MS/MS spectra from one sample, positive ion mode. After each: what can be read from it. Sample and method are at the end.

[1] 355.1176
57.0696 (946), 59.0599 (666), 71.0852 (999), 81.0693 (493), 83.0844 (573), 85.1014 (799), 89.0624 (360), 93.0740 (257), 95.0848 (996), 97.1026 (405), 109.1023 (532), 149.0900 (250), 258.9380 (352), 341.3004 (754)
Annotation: Best ion formula, uncertain: C20H19O6+. Some main peaks are unassigned, so the spectrum may be mixed. Retention 15.0 min.

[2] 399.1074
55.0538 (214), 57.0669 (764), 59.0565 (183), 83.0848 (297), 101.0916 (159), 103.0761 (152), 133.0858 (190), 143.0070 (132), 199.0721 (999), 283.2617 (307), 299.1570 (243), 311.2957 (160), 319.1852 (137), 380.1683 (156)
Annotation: By mass alone: 133.0858 C6H13O3+, 103.0761 C5H11O2+, 83.0848 C6H11+, 55.0538 C4H7+. Formula: undetermined. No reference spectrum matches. Retention 15.5 min.

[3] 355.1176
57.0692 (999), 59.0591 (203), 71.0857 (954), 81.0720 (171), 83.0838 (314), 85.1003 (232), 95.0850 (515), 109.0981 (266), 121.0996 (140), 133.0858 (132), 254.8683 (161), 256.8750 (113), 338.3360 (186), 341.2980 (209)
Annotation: Best ion formula, uncertain: C20H19O6+. Retention 15.2 min.

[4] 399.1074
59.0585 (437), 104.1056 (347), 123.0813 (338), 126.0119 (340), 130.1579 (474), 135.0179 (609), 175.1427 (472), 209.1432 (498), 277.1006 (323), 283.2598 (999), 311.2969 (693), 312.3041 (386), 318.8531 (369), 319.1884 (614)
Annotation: By mass alone: 130.1579 C8H20N+. Formula: undetermined. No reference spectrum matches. Retention 15.2 min.

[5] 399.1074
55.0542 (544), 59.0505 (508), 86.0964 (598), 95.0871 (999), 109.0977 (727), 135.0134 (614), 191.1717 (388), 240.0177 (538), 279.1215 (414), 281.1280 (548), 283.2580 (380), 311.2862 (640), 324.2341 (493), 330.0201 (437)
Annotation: By mass alone: 86.0964 C5H12N+, 55.0542 C4H7+. Formula: undetermined. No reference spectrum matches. Retention 15.0 min.

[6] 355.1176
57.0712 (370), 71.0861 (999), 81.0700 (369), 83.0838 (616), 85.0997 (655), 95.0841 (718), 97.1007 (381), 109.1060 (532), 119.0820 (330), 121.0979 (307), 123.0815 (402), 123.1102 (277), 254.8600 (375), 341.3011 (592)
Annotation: Best ion formula, uncertain: C20H19O6+. Some main peaks are unassigned, so the spectrum may be mixed. Retention 15.3 min.

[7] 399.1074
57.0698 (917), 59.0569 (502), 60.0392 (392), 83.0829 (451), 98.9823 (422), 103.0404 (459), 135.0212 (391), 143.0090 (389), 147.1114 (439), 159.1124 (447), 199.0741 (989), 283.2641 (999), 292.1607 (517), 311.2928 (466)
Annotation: By mass alone: 147.1114 C6H15N2O2+, 57.0698 C4H9+. Formula: undetermined. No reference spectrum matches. Retention 15.4 min.

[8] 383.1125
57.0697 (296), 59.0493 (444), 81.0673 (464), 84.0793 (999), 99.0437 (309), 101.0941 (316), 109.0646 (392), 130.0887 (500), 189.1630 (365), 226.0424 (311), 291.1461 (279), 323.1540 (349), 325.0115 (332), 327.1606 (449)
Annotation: By mass alone: 59.0493 C3H7O+, 57.0697 C4H9+. Formula: undetermined. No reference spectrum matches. Retention 15.2 min.

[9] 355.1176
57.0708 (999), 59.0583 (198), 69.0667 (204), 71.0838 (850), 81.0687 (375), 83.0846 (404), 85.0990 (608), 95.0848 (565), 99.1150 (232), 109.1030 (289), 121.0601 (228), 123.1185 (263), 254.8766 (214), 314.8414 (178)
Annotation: By mass alone: 95.0848 C7H11+, 83.0846 C6H11+. Formula: undetermined. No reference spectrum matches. Retention 15.0 min.

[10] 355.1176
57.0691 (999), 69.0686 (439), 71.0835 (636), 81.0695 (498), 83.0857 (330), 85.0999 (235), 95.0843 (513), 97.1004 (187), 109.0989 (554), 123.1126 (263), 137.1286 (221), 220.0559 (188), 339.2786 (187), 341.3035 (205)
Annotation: Best ion formula, uncertain: C20H19O6+. Some main peaks are unassigned, so the spectrum may be mixed. Retention 15.1 min.

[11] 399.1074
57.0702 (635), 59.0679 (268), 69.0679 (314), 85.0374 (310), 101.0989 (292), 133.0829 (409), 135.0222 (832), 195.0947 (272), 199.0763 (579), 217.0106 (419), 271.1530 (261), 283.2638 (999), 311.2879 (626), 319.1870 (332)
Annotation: By mass alone: 57.0702 C4H9+. Formula: undetermined. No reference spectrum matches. Retention 15.3 min.

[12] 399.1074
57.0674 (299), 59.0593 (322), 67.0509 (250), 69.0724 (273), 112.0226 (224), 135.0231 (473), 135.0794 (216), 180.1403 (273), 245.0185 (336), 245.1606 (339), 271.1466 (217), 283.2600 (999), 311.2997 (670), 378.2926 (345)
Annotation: By mass alone: 59.0593 C2H7N2+. Formula: undetermined. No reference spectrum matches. Retention 15.3 min.

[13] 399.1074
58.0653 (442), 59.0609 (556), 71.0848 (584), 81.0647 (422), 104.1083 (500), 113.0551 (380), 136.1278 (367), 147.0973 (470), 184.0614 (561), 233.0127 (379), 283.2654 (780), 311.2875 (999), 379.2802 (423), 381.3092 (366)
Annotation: By mass alone: 71.0848 C5H11+, 59.0609 C2H7N2+, 58.0653 C3H8N+. Formula: undetermined. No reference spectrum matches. Retention 14.9 min.

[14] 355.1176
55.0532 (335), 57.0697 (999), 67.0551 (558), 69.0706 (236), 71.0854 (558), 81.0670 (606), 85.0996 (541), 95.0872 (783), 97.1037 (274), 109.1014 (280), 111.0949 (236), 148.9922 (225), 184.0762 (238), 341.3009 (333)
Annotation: Best ion formula, uncertain: C20H19O6+. Some main peaks are unassigned, so the spectrum may be mixed. Retention 15.6 min.

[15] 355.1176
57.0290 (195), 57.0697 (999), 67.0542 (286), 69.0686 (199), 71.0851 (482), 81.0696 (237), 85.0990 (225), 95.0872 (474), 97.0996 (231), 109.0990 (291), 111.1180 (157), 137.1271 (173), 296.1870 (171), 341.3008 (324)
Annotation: Best ion formula, uncertain: C20H19O6+. Some main peaks are unassigned, so the spectrum may be mixed. Retention 15.3 min.

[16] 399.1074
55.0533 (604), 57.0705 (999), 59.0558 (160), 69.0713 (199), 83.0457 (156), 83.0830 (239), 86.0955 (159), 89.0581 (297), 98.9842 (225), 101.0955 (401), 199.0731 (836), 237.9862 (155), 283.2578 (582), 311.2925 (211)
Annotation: By mass alone: 86.0955 C5H12N+, 57.0705 C4H9+, 55.0533 C4H7+. Formula: undetermined. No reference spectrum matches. Retention 15.6 min.

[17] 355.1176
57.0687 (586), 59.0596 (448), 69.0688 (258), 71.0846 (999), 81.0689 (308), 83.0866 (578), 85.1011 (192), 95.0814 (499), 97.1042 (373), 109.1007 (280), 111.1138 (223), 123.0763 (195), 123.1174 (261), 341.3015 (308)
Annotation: Best ion formula, uncertain: C20H19O6+. Retention 15.2 min.

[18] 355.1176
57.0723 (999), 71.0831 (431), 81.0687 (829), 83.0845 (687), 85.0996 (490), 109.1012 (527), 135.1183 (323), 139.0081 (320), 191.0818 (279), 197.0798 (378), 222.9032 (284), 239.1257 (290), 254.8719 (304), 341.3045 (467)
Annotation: Best ion formula, uncertain: C20H19O6+. Some main peaks are unassigned, so the spectrum may be mixed. Retention 15.5 min.

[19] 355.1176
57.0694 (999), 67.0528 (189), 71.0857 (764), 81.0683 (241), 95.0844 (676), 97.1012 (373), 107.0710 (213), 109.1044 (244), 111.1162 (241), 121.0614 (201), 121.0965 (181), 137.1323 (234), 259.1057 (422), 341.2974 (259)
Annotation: Best ion formula, uncertain: C20H19O6+. Retention 14.9 min.

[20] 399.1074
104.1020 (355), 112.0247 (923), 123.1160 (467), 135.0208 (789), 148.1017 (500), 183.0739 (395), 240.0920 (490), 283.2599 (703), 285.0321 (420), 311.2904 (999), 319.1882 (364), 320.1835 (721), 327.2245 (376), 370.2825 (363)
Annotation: By mass alone: 123.1160 C9H15+. Formula: undetermined. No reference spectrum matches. Retention 15.1 min.

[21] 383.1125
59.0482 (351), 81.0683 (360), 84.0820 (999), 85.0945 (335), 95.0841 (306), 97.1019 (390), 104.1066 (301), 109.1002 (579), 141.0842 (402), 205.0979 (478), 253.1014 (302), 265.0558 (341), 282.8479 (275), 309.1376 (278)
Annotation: By mass alone: 109.1002 C8H13+, 104.1066 C5H14NO+, 97.1019 C7H13+, 59.0482 C3H7O+. Formula: undetermined. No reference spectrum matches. Retention 15.0 min.

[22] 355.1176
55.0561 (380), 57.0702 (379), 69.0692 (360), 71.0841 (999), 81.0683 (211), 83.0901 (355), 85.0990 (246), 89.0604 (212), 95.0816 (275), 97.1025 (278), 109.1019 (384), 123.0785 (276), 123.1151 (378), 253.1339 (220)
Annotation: By mass alone: 109.1019 C8H13+, 89.0604 C4H9O2+, 69.0692 C5H9+, 57.0702 C4H9+. Formula: undetermined. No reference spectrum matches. Retention 14.9 min.

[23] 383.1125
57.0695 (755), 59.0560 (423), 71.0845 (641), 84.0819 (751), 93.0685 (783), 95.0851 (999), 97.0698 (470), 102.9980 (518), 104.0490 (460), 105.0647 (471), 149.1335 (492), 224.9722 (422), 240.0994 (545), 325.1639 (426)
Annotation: By mass alone: 105.0647 C3H9N2O2+, 104.0490 C7H6N+, 95.0851 C7H11+, 71.0845 C5H11+, 57.0695 C4H9+. Formula: undetermined. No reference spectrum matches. Retention 15.1 min.

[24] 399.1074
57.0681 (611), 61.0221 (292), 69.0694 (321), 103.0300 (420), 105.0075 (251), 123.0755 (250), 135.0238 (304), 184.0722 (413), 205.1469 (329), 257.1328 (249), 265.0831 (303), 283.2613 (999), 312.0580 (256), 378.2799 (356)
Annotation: By mass alone: 69.0694 C5H9+. Formula: undetermined. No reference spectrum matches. Retention 14.9 min.

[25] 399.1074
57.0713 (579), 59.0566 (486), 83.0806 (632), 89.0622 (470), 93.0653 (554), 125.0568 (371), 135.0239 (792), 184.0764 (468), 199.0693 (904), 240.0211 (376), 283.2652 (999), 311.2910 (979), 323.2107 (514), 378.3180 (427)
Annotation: Formula: undetermined. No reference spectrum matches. Retention 15.4 min.

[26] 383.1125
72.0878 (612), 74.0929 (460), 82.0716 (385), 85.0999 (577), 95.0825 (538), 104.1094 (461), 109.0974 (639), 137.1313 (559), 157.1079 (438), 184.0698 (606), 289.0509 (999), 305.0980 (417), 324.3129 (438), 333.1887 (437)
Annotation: By mass alone: 137.1313 C10H17+. Formula: undetermined. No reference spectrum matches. Retention 15.6 min.

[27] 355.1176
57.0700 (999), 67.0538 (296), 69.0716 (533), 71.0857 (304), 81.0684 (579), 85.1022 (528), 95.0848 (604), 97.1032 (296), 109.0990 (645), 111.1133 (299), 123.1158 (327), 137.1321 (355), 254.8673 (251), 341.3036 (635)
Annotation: Best ion formula, uncertain: C20H19O6+. Some main peaks are unassigned, so the spectrum may be mixed. Retention 15.4 min.

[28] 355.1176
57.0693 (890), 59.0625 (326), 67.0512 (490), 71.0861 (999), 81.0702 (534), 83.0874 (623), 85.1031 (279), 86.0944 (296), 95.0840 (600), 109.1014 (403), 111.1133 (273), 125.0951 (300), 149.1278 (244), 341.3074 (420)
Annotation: By mass alone: 149.1278 C6H17N2O2+, 109.1014 C8H13+, 81.0702 C6H9+, 71.0861 C5H11+, 57.0693 C4H9+. Formula: undetermined. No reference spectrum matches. Retention 15.5 min.

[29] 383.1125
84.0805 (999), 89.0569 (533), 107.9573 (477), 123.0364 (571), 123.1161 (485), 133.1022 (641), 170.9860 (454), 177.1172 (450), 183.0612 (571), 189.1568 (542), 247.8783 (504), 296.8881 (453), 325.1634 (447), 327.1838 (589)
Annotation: By mass alone: 123.1161 C9H15+, 84.0805 C5H10N+. Formula: undetermined. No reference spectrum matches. Retention 15.2 min.

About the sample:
Organism or sample type: Homo sapiens
Acquired on: 6520 Quadrupole Time-of-Flight LC/MS
Study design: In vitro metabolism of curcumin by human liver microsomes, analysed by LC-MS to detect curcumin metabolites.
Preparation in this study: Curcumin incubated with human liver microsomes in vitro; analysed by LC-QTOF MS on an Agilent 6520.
Sample: material: human liver microsomes; treatment: curcumin; setting: in vitro incubation
Data set: curcumin metabolite by human liver microsomes in vitro
Accession: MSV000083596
